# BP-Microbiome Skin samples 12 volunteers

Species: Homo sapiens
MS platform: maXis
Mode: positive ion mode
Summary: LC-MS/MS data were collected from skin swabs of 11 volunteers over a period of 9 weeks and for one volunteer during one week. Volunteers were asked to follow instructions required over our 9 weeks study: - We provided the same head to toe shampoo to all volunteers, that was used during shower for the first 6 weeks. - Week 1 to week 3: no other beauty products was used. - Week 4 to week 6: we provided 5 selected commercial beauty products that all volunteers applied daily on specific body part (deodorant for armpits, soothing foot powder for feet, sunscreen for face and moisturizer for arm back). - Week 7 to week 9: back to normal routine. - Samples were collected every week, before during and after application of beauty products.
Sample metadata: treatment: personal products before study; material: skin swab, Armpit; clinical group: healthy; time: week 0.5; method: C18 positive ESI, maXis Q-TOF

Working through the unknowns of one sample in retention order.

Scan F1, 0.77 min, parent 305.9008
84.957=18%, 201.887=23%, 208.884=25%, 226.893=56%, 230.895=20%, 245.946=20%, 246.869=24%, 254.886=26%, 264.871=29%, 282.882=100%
Tentative composition C4H6BrNO8P+. Much of the strong signal is not assigned to this ion.

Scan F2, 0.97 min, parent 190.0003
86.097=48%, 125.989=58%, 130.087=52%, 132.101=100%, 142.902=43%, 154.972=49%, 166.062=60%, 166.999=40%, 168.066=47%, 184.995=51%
No formula scored well. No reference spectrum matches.

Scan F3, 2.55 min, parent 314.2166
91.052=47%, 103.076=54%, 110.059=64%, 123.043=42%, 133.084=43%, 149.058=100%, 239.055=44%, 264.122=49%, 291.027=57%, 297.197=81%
Low-mass fragments fit 103.076 C5H11O2+. No formula scored well. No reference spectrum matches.

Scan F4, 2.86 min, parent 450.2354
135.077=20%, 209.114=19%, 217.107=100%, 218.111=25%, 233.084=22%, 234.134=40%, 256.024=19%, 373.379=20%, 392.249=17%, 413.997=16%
Tentative composition C20H36NO10+. This ion alone may not settle the call.

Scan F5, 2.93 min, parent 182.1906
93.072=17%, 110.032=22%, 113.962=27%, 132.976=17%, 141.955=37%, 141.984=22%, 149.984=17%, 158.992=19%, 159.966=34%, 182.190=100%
Tentative composition C12H24N+. A better scan would help confirm this. Much of the strong signal is not assigned to this ion.

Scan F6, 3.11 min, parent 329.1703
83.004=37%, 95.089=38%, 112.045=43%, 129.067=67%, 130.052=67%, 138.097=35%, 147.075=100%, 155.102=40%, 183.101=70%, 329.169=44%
Ion formula C15H25N2O6+; adduct and structure open. A better scan would help confirm this.

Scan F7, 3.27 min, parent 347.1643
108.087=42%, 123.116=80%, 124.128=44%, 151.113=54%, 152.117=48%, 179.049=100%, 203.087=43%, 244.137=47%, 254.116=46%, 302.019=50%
No formula scored well. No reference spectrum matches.

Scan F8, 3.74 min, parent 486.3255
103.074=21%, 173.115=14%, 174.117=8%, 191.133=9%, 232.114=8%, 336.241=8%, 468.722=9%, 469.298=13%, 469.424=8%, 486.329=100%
Mass differences fit NH3 to 469.298. No formula scored well. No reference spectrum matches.
